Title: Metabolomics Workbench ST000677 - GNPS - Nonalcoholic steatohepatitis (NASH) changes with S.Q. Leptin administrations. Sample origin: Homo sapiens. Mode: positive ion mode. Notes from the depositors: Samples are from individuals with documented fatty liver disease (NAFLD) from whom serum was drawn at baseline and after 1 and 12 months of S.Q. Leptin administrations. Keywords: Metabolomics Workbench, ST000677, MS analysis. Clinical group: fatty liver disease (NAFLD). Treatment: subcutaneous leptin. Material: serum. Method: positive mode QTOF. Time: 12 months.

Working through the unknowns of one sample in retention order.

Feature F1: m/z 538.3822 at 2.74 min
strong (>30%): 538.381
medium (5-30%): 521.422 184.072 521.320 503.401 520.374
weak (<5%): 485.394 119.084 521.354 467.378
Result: The ion is C27H57NO7P+. A better scan would help confirm this.

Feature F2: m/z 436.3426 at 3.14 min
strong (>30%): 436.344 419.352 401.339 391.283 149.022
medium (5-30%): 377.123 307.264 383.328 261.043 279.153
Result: The ion is C26H46NO4+. A better scan would help confirm this.

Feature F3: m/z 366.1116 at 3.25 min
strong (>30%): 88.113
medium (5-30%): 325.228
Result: Small ions: 88.113 C5H14N+. Tentative formulas, best first: C24H16NO3+, score 0.23.

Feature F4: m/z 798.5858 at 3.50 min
strong (>30%): 391.283 [C24H39O4+]
medium (5-30%): 798.576 149.023 [C8H5O3+] 279.157 [C16H23O4+] 167.032
weak (<5%): 408.309 [C24H42NO4+]
Result: Likely formula C24H38O4 ([2M+NH4]+, ion C48H80NO8+). Class: Benzene and substituted derivatives. This ion alone may not settle the call. Estimated probability 0.79.

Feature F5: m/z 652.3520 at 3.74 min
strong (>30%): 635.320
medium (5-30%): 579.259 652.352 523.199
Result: Tentative composition C34H56NO7P2+.

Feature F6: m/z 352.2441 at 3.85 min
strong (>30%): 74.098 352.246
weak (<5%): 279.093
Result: Tentative composition C20H34NO4+. A better scan would help confirm this.

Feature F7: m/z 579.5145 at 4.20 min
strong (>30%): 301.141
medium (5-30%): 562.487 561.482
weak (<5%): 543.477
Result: Tentative composition C36H68NO4+. The selected precursor is its M+1 isotope peak.

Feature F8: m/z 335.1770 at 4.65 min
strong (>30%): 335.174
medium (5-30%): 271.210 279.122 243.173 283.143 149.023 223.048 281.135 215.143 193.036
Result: Unassigned.

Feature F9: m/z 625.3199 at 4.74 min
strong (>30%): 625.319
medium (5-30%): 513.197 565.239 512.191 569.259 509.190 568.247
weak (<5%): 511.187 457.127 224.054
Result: Losses from the precursor: C4H8 to 569.259.

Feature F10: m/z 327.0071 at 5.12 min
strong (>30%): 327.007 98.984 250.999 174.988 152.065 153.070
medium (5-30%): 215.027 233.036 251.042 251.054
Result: Tentative composition C9H19Cl3O4P+. The call may need more than this one scan.

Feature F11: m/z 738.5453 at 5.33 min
strong (>30%): 738.551 [C42H76NO9+ precursor] 721.520 [C42H73O9+ (loss of NH3)]
medium (5-30%): 703.508 [C42H71O8+ (loss of H2O + NH3)] 545.490 [C36H65O3+ (loss of C6H11NO6)]
weak (<5%): 281.249 [C18H33O2+] 184.072 263.234 680.507 [C39H70NO8+ (loss of C3H6O)] 664.471 421.259 [C24H37O6+]
Result: Tentative composition C42H76NO9+. Estimated probability 0.59.

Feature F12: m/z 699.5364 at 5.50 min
strong (>30%): 699.540 [C37H77N2NaO6P+ precursor]
medium (5-30%): 640.465 [C34H68NNaO6P+ (loss of C3H9N)] 516.472
Result: Likely formula C37H77N2O6P ([M+Na]+, ion C37H77N2NaO6P+). Estimated probability 0.96.

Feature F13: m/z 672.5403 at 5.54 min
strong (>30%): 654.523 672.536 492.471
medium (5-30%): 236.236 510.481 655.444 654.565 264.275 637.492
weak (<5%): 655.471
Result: The ion is C38H74NO8+.

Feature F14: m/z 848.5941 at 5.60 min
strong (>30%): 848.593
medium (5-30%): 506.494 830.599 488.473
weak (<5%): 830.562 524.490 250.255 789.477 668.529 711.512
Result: Losses from the precursor: C6H12O6 to 668.529, C12H20O10 to 524.490.

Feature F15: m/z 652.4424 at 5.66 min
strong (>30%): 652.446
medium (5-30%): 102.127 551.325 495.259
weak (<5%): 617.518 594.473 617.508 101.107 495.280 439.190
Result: Small ions: 102.127 C6H16N+, 101.107 C5H13N2+. Tentative formulas, best first: C33H66NO9S+, score 0.15.
